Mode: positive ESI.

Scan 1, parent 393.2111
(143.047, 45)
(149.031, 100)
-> Tentative composition C16H34NaO9+. This ion alone may not settle the call. Observed at 2.7 min.

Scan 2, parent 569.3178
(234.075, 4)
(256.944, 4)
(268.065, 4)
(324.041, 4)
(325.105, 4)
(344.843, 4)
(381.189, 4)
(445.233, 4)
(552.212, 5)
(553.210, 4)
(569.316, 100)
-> The ion is C24H50NaO13+. This ion alone may not settle the call. Observed at 3.2 min.

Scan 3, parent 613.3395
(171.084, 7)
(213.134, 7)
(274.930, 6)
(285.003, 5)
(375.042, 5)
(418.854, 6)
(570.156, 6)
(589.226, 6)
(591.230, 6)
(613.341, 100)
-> The ion is C26H54NaO14+. This ion alone may not settle the call. Observed at 3.3 min.

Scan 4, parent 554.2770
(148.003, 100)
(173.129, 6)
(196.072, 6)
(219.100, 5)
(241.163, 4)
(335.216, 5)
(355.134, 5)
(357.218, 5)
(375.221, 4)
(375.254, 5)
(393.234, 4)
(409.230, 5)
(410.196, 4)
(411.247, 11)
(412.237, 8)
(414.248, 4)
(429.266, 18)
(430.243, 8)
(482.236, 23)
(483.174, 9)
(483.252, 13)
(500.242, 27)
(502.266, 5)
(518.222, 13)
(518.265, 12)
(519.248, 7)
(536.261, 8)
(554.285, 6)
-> Assigned ions: 536.261 C26H43NNaO7S+, 412.237 C18H38NO7S+, 355.134 C15H24NaO8+, 335.216 C18H32NaO4+. Tentative composition C26H45NNaO8S+. Class: Steroids and steroid derivatives. Observed at 3.6 min.

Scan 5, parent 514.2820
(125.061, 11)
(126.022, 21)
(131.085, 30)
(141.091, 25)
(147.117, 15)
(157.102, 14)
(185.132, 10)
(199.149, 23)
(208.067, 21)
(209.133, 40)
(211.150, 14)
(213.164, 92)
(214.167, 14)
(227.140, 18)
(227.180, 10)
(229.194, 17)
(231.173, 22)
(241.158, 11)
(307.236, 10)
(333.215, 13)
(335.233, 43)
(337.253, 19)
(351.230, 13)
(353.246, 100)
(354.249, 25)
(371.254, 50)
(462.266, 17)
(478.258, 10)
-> Assigned ions: 371.254 C24H35O3+, 353.246 C24H33O2+, 213.164 C16H21+. Tentative composition C26H44NO7S+. Observed at 3.9 min.

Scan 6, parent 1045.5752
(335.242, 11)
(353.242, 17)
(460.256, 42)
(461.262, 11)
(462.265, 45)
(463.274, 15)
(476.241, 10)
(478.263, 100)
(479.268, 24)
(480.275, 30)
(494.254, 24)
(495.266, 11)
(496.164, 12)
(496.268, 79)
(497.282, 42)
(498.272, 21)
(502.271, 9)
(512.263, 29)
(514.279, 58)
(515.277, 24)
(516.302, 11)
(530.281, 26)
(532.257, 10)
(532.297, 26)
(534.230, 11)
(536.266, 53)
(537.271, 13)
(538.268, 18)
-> Tentative composition C52H89N2O15S2+. This ion alone may not settle the call. Observed at 4.0 min.

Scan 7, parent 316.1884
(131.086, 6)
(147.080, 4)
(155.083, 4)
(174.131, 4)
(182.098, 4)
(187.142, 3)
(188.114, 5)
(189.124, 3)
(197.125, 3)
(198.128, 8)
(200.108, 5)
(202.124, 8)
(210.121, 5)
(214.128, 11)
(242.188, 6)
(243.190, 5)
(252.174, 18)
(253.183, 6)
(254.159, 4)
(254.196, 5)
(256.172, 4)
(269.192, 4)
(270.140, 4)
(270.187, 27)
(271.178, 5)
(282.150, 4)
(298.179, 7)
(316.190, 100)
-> Fragment formulas: 298.179 C19H24NO2+, 270.187 C18H24NO+, 252.174 C18H22N+, 202.124 C13H16NO+, 198.128 C14H16N+, 131.086 C10H11+. Tentative composition C19H26NO3+. Observed at 4.1 min.

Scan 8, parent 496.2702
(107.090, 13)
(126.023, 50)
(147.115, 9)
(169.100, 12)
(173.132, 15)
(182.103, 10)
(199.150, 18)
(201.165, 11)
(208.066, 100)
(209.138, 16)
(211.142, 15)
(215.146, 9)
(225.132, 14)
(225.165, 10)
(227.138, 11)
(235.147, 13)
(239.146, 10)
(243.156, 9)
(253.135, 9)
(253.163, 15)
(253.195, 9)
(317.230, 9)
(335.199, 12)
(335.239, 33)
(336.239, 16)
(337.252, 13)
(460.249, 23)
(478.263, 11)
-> Fragments: 460.249 C26H38NO4S+, 336.239 C16H34NO6+. The ion is C26H42NO6S+. Observed at 4.1 min.
Possible structures (probability): CC(CCC(=O)NCCS(=O)(=O)O)C1C(O)CC2C3C(O)CC4CC(=O)CCC4(C)C3CCC21C as [M+H-H2O]+ (in silico): 8%; CC(CCC(=O)NCCS(=O)(=O)O)C1CCC2C3C=CC4CC(=O)CCC4(C)C3CC(O)C12C as [M+H]+ (in silico): 4%; not listed: 88%

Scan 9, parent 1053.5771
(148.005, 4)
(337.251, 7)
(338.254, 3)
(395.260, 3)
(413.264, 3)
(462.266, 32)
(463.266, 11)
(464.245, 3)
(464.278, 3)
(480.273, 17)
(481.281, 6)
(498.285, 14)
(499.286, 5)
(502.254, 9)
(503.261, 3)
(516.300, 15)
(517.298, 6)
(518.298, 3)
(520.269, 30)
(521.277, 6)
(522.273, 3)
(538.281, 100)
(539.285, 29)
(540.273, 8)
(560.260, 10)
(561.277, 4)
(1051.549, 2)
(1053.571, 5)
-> The ion is C52H90N2NaO14S2+. Some main peaks are unassigned, so the spectrum may be mixed. Observed at 4.3 min.

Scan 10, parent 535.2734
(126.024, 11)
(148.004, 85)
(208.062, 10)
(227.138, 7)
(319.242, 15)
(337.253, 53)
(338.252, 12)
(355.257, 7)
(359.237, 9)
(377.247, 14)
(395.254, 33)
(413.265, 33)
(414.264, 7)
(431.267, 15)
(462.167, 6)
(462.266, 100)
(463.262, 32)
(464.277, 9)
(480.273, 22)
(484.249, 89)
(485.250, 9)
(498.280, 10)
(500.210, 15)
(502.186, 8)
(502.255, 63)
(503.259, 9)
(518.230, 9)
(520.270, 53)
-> Tentative composition C27H44NaO7S+. This ion alone may not settle the call. Observed at 4.4 min.

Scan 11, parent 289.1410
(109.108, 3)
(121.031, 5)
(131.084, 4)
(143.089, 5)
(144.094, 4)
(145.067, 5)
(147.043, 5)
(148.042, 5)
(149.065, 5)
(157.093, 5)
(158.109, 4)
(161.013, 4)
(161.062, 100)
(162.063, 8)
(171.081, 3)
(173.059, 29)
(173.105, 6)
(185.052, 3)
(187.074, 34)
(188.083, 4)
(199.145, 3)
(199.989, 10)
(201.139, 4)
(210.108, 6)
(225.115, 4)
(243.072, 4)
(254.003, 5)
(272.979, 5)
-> Tentative composition C17H21O4+. A better scan would help confirm this. Some main peaks are unassigned, so the spectrum may be mixed. Observed at 4.4 min.

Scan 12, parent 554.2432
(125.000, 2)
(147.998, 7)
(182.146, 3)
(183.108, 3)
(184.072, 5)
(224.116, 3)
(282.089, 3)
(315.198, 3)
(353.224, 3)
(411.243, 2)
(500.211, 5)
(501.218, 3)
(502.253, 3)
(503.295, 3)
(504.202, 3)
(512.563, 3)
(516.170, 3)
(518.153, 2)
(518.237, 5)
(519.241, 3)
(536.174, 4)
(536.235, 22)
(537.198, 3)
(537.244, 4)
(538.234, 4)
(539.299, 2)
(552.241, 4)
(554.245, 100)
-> Tentative composition C29H36N3O8+. A better scan would help confirm this. Observed at 4.4 min.

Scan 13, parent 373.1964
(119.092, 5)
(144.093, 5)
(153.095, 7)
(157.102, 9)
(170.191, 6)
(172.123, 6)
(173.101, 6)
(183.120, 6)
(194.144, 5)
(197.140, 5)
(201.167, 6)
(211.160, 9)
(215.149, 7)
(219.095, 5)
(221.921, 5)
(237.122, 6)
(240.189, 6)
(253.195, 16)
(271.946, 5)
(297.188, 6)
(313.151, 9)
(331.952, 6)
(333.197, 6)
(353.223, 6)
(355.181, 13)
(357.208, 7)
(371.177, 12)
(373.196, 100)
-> The ion is C20H30NaO5+. A better scan would help confirm this. Observed at 4.5 min.

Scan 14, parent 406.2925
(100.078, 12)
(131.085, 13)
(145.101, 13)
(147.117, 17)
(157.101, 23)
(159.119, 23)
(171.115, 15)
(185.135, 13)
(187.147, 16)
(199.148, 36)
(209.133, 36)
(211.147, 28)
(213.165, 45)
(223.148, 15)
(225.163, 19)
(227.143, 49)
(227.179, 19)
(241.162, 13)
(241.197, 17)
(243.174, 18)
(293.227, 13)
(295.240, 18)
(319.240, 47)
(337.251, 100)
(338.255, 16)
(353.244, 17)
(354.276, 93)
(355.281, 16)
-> Tentative composition C24H40NO4+. A better scan would help confirm this. Observed at 4.5 min.

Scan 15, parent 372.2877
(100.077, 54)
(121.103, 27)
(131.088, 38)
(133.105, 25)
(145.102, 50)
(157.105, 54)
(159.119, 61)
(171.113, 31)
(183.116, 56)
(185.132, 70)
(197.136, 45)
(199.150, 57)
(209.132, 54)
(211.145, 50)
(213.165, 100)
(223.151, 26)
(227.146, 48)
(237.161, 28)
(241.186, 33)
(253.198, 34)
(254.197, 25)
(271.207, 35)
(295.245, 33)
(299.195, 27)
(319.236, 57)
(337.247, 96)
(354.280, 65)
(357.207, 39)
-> Fragments: 213.165 C16H21+, 185.132 C14H17+. The ion is C24H38NO2+. Some main peaks are unassigned, so the spectrum may be mixed. Observed at 4.6 min.

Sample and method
Source given for the study: animalia
Acquired on: maXis
Preparation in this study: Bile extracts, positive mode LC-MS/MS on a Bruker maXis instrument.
Method: positive mode LC-MS/MS, maXis
Material: bile
Data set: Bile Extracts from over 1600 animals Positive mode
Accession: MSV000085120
